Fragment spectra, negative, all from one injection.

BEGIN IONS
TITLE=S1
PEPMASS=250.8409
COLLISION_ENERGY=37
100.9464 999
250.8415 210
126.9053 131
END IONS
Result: Likely inorganic or metal-containing ion. (p = 0.65). Retention time: 27.1 min.

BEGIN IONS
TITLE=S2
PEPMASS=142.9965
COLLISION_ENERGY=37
75.0089 999 C2H3O3- loss of CHNaO2
81.5910 110
END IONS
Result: Ion formula probably C3H4NaO5-. Another ion of the same compound would help confirm this. (p = 0.77). Retention time: 27.5 min.

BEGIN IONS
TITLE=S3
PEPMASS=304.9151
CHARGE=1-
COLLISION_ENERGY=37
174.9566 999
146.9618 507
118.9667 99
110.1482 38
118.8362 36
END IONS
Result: Likely inorganic or metal-containing ion. This scan alone may not settle the call. (p = 0.78). Retention time: 27.3 min.

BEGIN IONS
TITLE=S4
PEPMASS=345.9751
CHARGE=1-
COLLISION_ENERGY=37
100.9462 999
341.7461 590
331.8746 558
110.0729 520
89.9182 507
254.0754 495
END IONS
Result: Likely inorganic or metal-containing ion. (p = 0.65). Retention time: 27.3 min.

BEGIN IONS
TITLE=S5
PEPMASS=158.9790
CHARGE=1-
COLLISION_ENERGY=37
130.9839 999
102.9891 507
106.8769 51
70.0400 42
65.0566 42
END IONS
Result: Reads as magnesium adduct ion (MgC3H3O6-). This scan alone may not settle the call. (p = 0.84). Retention time: 27.3 min.

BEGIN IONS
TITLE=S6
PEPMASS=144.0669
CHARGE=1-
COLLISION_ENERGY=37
58.0297 999 C2H4NO- loss of C4H6O2
102.0561 579 C4H8NO2- loss of C2H2O
70.8619 310
110.0459 257
54.6639 248
END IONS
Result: [M-H]- of C6H11NO3; a weak lead is 4-acetamidobutanoate, CC(=O)NCCCC(=O)O or something close to it. (p = 0.51). Retention time: 27.1 min.
Ranked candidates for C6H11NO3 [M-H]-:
  4-acetamidobutanoate, CC(=O)NCCCC(=O)O (43%)
  2-acetamidobutanoic acid, CCC(NC(C)=O)C(=O)O (22%)
  other (35%)

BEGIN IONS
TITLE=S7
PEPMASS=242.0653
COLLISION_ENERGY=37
102.0563 999 C4H8NO2-
174.0780 377 C7H12NO4- loss of CHNaO2
170.0444 246 C5H9NNaO4- loss of C3H4O2
72.6092 86
232.4107 59
226.4721 48
84.8431 45
52.4837 44
56.6391 44
END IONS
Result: C8H13NNaO6-; most likely C7H13NO4 as [M-H+HCOONa]-. No structure assigned. Class: Carboxylic acids and derivatives. Another ion of the same compound would help confirm this. (p = 0.92). Retention time: 27.5 min.

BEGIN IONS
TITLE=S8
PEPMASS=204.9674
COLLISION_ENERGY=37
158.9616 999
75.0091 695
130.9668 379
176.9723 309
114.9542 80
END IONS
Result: Likely inorganic or metal-containing ion. (p = 0.80). Retention time: 27.2 min.

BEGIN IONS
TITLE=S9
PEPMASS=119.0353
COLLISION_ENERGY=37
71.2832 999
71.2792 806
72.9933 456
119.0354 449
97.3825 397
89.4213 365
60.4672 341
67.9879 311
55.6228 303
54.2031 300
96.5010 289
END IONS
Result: Ion formula C4H7O4-; adduct and structure open. This scan alone may not settle the call. Some main peaks are unassigned, so the spectrum may be mixed. Retention time: 27.2 min.

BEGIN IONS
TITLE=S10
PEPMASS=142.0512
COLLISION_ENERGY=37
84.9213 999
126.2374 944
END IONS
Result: Ion formula probably C6H8NO3-. Another ion of the same compound would help confirm this. Some main peaks are unassigned, so the spectrum may be mixed. Retention time: 27.1 min.

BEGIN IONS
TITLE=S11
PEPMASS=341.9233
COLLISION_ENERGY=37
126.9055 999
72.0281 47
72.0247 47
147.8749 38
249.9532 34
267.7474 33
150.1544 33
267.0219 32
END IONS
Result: Likely inorganic or metal-containing ion. (p = 0.65). Retention time: 27.6 min.

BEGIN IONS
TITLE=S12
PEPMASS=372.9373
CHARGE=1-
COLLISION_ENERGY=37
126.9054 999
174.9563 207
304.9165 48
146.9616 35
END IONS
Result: Likely inorganic or metal-containing ion. (p = 0.80). Retention time: 27.4 min.

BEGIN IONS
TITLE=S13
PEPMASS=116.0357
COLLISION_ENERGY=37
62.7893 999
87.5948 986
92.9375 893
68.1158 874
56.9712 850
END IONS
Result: Ion formula probably C4H6NO3-. This scan alone may not settle the call. Some main peaks are unassigned, so the spectrum may be mixed. Retention time: 27.5 min.

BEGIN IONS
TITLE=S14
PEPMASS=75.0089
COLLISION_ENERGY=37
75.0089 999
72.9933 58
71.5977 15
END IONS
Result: Ion formula probably C2H3O3-. May be an in-source fragment. Retention time: 27.2 min.

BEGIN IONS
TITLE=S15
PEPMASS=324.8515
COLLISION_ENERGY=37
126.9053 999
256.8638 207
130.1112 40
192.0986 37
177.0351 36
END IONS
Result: Likely inorganic or metal-containing ion. (p = 0.65). Retention time: 27.2 min.

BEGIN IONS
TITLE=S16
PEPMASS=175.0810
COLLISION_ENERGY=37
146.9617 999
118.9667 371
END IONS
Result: Likely inorganic or metal-containing ion. (p = 0.80) The spectrum may be mixed. Retention time: 27.4 min.

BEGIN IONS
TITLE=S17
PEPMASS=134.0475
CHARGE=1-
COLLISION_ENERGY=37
134.0477 999 precursor
107.0366 229 C4H3N4- loss of HCN
85.8024 40
76.3301 36
50.3520 35
END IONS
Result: [M-H]- of C5H5N5; best candidate, uncertain: Adenine, Nc1nc[nH]c2ncnc1-2. This scan alone may not settle the call. (p = 0.55). Retention time: 26.9 min.
Ranked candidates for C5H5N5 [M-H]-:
  Adenine, Nc1nc[nH]c2ncnc1-2 (55%)
  1H-Pyrazolo[3,4-d]pyrimidin-4-amine, Nc1ncnc2[nH]ncc12 (15%)
  other (30%)

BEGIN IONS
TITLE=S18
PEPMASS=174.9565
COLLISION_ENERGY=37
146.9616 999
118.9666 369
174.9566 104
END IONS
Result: Reads as calcium adduct ion (CaC3H3O6-). (p = 0.89). Retention time: 27.1 min.

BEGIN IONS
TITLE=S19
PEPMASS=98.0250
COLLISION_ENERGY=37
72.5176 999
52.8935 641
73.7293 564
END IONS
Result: Ion formula probably C4H4NO2-. Another ion of the same compound would help confirm this. Some main peaks are unassigned, so the spectrum may be mixed. Retention time: 27.4 min.

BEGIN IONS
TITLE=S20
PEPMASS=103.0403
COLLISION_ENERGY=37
59.0138 999 C2H3O2- loss of C2H4O
103.0406 120 precursor
85.9501 73
END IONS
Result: Ion formula C4H7O3-; adduct and structure open. This scan alone may not settle the call. (p = 0.96). Retention time: 27.0 min.

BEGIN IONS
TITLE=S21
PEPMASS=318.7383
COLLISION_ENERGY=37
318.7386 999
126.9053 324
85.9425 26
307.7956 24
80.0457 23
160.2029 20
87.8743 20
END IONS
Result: Likely inorganic or metal-containing ion. (p = 0.65). Retention time: 27.5 min.

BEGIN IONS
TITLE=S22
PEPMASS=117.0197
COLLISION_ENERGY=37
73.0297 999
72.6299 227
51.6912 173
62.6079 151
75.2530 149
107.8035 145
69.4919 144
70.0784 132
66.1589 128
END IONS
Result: Ion formula C4H5O4-; adduct and structure open. This scan alone may not settle the call. Some main peaks are unassigned, so the spectrum may be mixed. Retention time: 27.5 min.

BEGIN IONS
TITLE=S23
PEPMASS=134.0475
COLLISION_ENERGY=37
134.0478 999 precursor
107.0367 282 C4H3N4- loss of HCN
124.7643 45
93.4629 44
92.0258 43 C4H2N3- loss of CH2N2
END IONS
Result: Adenine, Nc1nc[nH]c2ncnc1-2; C5H5N5, [M-H]-. No standard was run. (p = 0.95). Retention time: 27.5 min.
Ranked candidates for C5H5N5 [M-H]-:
  Adenine, Nc1nc[nH]c2ncnc1-2 (95%)
  other (5%)

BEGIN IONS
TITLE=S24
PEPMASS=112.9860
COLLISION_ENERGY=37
68.9959 999 CF3- loss of CO2
73.4174 69
106.3526 55
64.4661 49
67.2464 48
100.1676 44
68.8154 44
END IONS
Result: [M-H]- of C2HF3O2; best candidate, uncertain: Trifluoroacetic acid, O=C(O)C(F)(F)F. This scan alone may not settle the call. (p = 0.67). Retention time: 27.2 min.
Ranked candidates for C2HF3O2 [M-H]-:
  Trifluoroacetic acid, O=C(O)C(F)(F)F (67%)
  2,2-difluoro-2-hydroxyacetyl fluoride, O=C(F)C(O)(F)F (5%)
  other (28%)

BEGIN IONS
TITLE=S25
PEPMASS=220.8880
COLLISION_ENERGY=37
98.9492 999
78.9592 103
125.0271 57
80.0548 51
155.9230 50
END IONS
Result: Likely inorganic or metal-containing ion. (p = 0.65). Retention time: 27.0 min.

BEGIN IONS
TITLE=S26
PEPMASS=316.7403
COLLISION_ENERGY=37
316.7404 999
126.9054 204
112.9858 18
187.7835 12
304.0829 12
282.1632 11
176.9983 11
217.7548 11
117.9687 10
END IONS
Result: Likely inorganic or metal-containing ion. (p = 0.65). Retention time: 27.3 min.

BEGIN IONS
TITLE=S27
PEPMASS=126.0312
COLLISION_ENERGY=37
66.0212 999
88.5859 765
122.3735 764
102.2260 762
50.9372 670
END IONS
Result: Ion formula probably C4H4N3O2-. Another ion of the same compound would help confirm this. Some main peaks are unassigned, so the spectrum may be mixed. The spectrum may be mixed. Retention time: 27.4 min.

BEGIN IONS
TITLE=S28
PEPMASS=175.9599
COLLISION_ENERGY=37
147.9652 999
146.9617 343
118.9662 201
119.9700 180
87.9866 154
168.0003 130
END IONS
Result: Likely inorganic or metal-containing ion. (p = 0.80). Retention time: 27.2 min.

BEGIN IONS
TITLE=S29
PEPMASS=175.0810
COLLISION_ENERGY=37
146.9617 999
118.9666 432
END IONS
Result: Likely inorganic or metal-containing ion. (p = 0.80) The spectrum may be mixed. Retention time: 26.9 min.

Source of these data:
Sample origin: Mus musculus
Mass spectrometer: Thermo Q Exactive Plus Orbitrap
Study design: Primary hepatocytes from GLS2 knockout and wild-type mice were compared after a glutamine-free period and 60 min of glutamine resupply. The aim was to find metabolite features altered by GLS2 loss and to test a retention time prediction model for identifying them.
Treatment: 5 mM glutamine resupply after glutamine-free medium
Genotype: wild type
Material: primary hepatocytes
Time: 60 min after glutamine
Run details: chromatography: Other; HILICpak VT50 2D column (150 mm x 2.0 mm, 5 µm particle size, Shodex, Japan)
Data set: GLS2KO vs WT mouse hepatocytes
